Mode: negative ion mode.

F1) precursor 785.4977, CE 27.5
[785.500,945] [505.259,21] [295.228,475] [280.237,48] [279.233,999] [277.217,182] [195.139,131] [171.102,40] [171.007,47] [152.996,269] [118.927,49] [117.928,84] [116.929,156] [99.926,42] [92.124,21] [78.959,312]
Ion formula probably C42H74O11P-.
Assigned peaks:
  785.500 = precursor
  295.228 = C18H31O3-
  279.233 = C18H31O2-
  277.217 = C18H29O2-
  195.139 = C12H19O2-
  171.102 = C9H15O3-
  171.007 = C3H8O6P-
  152.996 = C3H6O5P-
  78.959 = O3P-

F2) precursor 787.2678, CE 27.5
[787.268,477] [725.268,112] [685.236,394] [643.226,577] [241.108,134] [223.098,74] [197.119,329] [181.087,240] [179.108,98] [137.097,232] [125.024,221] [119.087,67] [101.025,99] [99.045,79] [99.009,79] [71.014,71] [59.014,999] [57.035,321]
Ion formula probably C35H47O20-. Confidence 0.80.
Assigned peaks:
  787.268 = precursor
  685.236 = C31H41O17-
  643.226 = C29H39O16-
  241.108 = C12H17O5-
  223.098 = C12H15O4-
  197.119 = C11H17O3-
  181.087 = C10H13O3-
  179.108 = C11H15O2-
  137.097 = C9H13O-
  125.024 = C6H5O3-
  119.087 = C9H11-
  101.025 = C4H5O3-
  99.045 = C5H7O2-
  99.009 = C4H3O3-
  71.014 = C3H3O2-
  59.014 = C2H3O2-
  57.035 = C3H5O-

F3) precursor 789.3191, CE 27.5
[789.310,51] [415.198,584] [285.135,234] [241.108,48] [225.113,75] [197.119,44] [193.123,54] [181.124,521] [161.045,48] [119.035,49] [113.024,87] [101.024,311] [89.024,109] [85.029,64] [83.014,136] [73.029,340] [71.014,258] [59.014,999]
Ion formula probably C36H53O19-. Confidence 0.84.
Assigned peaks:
  789.310 = precursor
  415.198 = C20H31O9-
  241.108 = C12H17O5-
  225.113 = C12H17O4-
  197.119 = C11H17O3-
  193.123 = C12H17O2-
  181.124 = C11H17O2-
  161.045 = C6H9O5-
  119.035 = C4H7O4-
  113.024 = C5H5O3-
  101.024 = C4H5O3-
  89.024 = C3H5O3-
  85.029 = C4H5O2-
  83.014 = C4H3O2-
  73.029 = C3H5O2-
  71.014 = C3H3O2-
  59.014 = C2H3O2-

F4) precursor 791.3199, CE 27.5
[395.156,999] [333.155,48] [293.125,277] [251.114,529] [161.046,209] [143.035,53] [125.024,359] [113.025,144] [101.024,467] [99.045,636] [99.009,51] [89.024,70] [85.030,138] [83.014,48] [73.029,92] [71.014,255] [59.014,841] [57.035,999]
Possibly a dimer of the ion at 395.156. Fragments with one fitting formula: 143.035 C6H7O4-, 125.024 C6H5O3-, 113.025 C5H5O3-, 101.024 C4H5O3-, 99.045 C5H7O2-, 99.009 C4H3O3-, 89.024 C3H5O3-, 85.030 C4H5O2-, 73.029 C3H5O2-, 71.014 C3H3O2-, 59.014 C2H3O2-, 57.035 C3H5O-.

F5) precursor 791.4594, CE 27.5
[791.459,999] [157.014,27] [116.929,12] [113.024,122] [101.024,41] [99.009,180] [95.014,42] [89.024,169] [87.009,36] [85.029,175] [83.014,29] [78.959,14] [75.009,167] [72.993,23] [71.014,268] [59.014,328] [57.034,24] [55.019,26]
C43H67O13-; most likely C43H68O13 as [M-H]-. No structure assigned. Confidence 0.84.
Ranked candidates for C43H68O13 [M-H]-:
  CC(=O)OC1CC(C)(C)CC2C3=CCC4C5(C)CCC(OC6OC(C(=O)O)C(O)C(O)C6OC6OCC(O)C(O)C6O)C(C)(C)C5CCC4(C)C3(C)CCC12C (in silico): 0.13
  COC(=O)C12CCC(C)(C)CC1C1=CCC3C4(C)CCC(OC5OC(C(=O)O)C(O)C(O)C5OC5OC(C)C(O)C(O)C5O)C(C)(C)C4CCC3(C)C1(C)CC2 (in silico): 0.05
  not listed: 0.82
Assigned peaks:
  791.459 = precursor
  157.014 = C6H5O5-
  113.024 = C5H5O3-
  101.024 = C4H5O3-
  99.009 = C4H3O3-
  95.014 = C5H3O2-
  89.024 = C3H5O3-
  87.009 = C3H3O3-
  85.029 = C4H5O2-
  83.014 = C4H3O2-
  75.009 = C2H3O3-
  72.993 = C2HO3-
  71.014 = C3H3O2-
  59.014 = C2H3O2-
  57.034 = C3H5O-
  55.019 = C3H3O-

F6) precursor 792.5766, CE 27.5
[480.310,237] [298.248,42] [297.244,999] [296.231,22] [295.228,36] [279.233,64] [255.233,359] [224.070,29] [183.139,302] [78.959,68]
Ion formula probably C42H83NO10P-. Confidence 0.78.
Assigned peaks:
  480.310 = C23H47NO7P-
  297.244 = C18H33O3-
  279.233 = C18H31O2-
  255.233 = C16H31O2-
  183.139 = C11H19O2-
  78.959 = O3P-

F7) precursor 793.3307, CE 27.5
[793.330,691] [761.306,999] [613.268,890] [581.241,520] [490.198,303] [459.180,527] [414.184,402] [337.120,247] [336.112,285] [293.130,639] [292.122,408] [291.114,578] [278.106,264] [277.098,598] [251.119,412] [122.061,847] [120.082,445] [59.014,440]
Losses from the precursor: CH4O to 761.306, C6H12O6 to 613.268. Fragments with one fitting formula: 122.061 C7H8NO-, 120.082 C8H10N-, 59.014 C2H3O2-.

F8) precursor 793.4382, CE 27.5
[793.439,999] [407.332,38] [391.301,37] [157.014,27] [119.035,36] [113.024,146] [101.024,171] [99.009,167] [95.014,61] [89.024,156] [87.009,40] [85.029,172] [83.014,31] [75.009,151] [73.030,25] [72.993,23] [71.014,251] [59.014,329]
Likely CC1(C)CCC2(C(=O)O)CCC3(C)C(=CCC4C5(C)CCC(OC6OC(C(=O)O)C(O)C(OC7OC(CO)C(O)C(O)C7O)C6O)C(C)(C)C5CCC43C)C2C1 or a close isomer (C42H66O14, [M-H]-). Confidence 0.87.
Assigned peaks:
  793.439 = precursor
  407.332 = C29H43O-
  391.301 = C28H39O-
  157.014 = C6H5O5-
  119.035 = C4H7O4-
  113.024 = C5H5O3-
  101.024 = C4H5O3-
  99.009 = C4H3O3-
  95.014 = C5H3O2-
  89.024 = C3H5O3-
  87.009 = C3H3O3-
  85.029 = C4H5O2-
  83.014 = C4H3O2-
  75.009 = C2H3O3-
  73.030 = C3H5O2-
  72.993 = C2HO3-
  71.014 = C3H3O2-
  59.014 = C2H3O2-

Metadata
Organism listed for the study: Glycine max
MS platform: Q Exactive
Data set: Reference metabolome of Glycine max, several tissues, redundant spectra removed
